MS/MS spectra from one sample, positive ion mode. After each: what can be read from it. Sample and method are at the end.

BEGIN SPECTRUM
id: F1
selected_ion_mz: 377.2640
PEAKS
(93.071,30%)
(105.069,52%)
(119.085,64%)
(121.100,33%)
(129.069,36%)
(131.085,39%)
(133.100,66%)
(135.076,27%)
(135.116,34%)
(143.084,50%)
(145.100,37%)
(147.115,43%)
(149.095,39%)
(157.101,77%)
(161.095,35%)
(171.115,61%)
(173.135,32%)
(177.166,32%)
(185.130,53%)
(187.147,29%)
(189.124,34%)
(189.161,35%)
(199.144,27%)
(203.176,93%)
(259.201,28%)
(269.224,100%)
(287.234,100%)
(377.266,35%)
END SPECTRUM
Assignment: Small ions: 157.101 C12H13+, 145.100 C11H13+, 135.116 C10H15+, 133.100 C10H13+, 131.085 C10H11+, 129.069 C10H9+, 121.100 C9H13+, 119.085 C9H11+, 105.069 C8H9+, 93.071 C7H9+. Observed at 464 s.

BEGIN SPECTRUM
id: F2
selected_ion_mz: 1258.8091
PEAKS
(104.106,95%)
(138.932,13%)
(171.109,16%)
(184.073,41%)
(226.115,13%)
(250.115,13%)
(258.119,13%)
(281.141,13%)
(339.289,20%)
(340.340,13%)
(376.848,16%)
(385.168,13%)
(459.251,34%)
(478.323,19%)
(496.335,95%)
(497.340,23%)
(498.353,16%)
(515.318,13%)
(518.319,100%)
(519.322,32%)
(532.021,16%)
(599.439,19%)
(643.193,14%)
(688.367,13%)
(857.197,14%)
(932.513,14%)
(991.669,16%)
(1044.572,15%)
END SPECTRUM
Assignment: Small ions: 104.106 C5H14NO+. Observed at 357 s.

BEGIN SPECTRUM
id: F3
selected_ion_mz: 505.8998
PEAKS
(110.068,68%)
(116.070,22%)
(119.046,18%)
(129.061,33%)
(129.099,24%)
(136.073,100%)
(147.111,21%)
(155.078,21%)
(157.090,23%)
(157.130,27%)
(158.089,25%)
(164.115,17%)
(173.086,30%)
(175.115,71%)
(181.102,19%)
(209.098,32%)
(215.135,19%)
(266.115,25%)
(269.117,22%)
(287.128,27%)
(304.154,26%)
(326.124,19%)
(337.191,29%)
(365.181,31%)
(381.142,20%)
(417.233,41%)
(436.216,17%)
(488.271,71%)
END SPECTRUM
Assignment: Small ions: 147.111 C6H15N2O2+, 116.070 C5H10NO2+. Observed at 147 s.

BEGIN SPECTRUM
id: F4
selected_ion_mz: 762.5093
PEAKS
(109.102,10%)
(111.116,12%) C8H15+
(120.966,17%)
(123.089,10%)
(147.116,8%) C11H15+
(164.008,69%)
(184.075,100%) C12H10NO+
(185.077,12%)
(186.075,9%) C8H12NO4+
(239.238,10%)
(263.241,17%)
(306.275,10%)
(313.275,16%)
(575.505,62%)
(576.508,22%)
(599.508,17%)
(600.501,11%)
(619.528,11%)
(621.488,52%)
(621.568,9%)
(622.490,30%)
(623.504,40%)
(624.505,33%)
(625.526,32%) C38H74O4P+
(719.465,37%)
(720.465,16%)
(759.581,12%)
(762.502,36%) C41H74NNaO8P+ precursor
END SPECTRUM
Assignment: Best ion formula, uncertain: C41H74NNaO8P+. Estimated probability 0.59. Observed at 718 s.

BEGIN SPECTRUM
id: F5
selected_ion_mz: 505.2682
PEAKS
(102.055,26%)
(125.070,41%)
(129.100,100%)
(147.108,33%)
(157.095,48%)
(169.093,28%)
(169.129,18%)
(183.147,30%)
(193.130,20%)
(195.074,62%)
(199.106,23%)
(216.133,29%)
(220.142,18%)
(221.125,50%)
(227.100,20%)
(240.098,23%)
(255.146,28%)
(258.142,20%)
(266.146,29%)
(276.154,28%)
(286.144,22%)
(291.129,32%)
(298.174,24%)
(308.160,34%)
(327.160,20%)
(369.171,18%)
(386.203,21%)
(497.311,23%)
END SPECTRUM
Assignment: Small ions: 102.055 C4H8NO2+. Observed at 141 s.

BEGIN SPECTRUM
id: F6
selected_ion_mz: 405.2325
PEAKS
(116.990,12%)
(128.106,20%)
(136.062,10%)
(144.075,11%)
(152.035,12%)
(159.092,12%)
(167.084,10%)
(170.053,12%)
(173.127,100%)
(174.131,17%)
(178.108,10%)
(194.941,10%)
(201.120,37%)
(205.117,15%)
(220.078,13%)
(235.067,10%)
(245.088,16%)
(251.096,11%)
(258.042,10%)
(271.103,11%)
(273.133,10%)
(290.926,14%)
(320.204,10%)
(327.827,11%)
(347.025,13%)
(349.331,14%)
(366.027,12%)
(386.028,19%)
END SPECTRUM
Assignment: Small ions: 144.075 C5H10N3O2+. Observed at 94 s.

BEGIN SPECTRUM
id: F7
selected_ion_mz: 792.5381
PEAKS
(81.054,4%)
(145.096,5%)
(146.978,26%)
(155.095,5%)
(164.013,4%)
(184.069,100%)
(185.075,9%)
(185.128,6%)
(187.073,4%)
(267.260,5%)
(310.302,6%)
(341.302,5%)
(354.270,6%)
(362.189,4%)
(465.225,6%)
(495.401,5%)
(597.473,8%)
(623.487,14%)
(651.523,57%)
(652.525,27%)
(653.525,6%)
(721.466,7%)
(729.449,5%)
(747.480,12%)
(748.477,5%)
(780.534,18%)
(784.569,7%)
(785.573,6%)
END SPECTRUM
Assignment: Neutral losses: C2H7N to 747.480, C2H8NO4P to 651.523. Observed at 751 s.

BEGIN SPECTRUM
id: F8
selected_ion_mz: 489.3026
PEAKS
(119.044,16%) C3H7N2O3+
(120.080,81%) C8H10N+
(127.089,15%)
(133.065,21%) C9H9O+
(136.072,25%)
(147.120,19%)
(169.100,18%) C13H13+
(183.110,16%) C9H15N2O2+
(185.091,22%) C8H13N2O3+
(185.125,23%)
(187.071,15%) C7H11N2O4+
(213.082,20%)
(229.152,100%) C11H21N2O3+
(229.184,17%)
(230.161,27%)
(231.151,15%)
(233.164,19%) C14H21N2O+
(254.128,17%) C15H16N3O+
(261.067,16%)
(261.160,24%) C15H21N2O2+
(262.158,22%) C19H20N+
(263.139,16%)
(268.117,18%) C13H18NO5+
(290.960,19%)
(313.213,24%)
(314.183,18%) C18H24N3O2+
(335.189,15%)
(479.973,16%)
END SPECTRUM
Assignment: Best ion formula, uncertain: C26H41N4O5+. This scan alone may not settle the call. Estimated probability 0.85. Observed at 174 s.

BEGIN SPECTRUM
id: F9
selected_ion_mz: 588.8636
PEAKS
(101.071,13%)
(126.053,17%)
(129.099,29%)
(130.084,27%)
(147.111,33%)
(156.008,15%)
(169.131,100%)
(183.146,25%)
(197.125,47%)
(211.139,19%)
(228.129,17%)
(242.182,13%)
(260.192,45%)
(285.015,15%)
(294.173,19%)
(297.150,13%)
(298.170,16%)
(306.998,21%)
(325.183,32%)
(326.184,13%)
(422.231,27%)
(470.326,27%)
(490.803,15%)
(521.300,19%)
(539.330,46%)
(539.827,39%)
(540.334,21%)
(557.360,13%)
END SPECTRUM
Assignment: Small ions: 147.111 C6H15N2O2+, 101.071 C4H9N2O+. Observed at 161 s.

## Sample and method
Organism or sample type: Homo sapiens
Mass spectrometer: maXis
Study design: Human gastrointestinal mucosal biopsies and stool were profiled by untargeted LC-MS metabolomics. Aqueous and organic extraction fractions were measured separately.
Method: organic extract, maXis
Material: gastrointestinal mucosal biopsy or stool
Title: Human dataset
Tags: Human, Gastrointestinal tract
MassIVE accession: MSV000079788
